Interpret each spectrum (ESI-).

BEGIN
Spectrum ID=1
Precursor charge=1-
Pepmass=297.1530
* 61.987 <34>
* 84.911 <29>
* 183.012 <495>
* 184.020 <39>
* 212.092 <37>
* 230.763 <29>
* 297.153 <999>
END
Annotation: Likely metal adduct ion. Retention 697 s. Collision energy 40.

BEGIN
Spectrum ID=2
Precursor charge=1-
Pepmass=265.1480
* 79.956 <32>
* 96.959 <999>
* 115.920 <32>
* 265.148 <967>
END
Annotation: Best ion formula, uncertain: C12H25O4S-. Retention 696 s. Collision energy 40.

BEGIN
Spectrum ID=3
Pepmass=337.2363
* 59.013 <197>
* 96.959 <96>
* 255.233 <999> C16H31O2- loss of C4H2O2
* 301.775 <225>
* 337.237 <225> C20H33O4- precursor
END
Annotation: Best ion formula, uncertain: C20H33O4-. Retention 693 s. Collision energy 40.

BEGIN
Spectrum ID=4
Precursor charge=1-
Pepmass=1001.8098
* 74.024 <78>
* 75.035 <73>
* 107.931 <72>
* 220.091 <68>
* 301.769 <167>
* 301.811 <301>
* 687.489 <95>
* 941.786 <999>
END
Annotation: Losses from the precursor: C2H4O2 to 941.786. Retention 695 s. Collision energy 40.

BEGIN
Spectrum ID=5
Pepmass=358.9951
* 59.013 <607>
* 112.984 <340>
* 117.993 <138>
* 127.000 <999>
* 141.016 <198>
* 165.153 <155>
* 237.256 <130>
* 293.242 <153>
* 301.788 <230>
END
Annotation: Reads as salt cluster ion (C8H9O8F3Na3-). Retention 694 s. Collision energy 40.

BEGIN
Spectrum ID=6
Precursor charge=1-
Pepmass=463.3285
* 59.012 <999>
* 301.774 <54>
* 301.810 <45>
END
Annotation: Best ion formula, uncertain: C24H47O8-. A better scan would help confirm this. Retention 694 s. Collision energy 40.

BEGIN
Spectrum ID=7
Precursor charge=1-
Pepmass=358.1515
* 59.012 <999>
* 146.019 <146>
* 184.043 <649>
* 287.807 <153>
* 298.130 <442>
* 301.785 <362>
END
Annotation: Best ion formula, uncertain: C16H24NO8-. Retention 697 s. Collision energy 40.

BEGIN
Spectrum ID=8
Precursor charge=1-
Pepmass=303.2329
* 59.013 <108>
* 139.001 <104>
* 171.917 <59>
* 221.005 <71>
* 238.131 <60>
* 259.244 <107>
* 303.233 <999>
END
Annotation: C20H31O2-; most likely C20H32O2 as [M-H]-. No structure assigned. Retention 697 s. Collision energy 40.

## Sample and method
Organism or sample type: Homo sapiens; Rickettsia parkeri
Acquired on: Thermo Q Exactive HF hybrid Orbitrap
Preparation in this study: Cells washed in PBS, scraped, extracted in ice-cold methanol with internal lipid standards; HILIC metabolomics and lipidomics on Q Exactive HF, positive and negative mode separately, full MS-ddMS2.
Sample metadata: strain: A549; treatment: Rickettsia parkeri infection; material: A549 cells; time: 4 days
Title: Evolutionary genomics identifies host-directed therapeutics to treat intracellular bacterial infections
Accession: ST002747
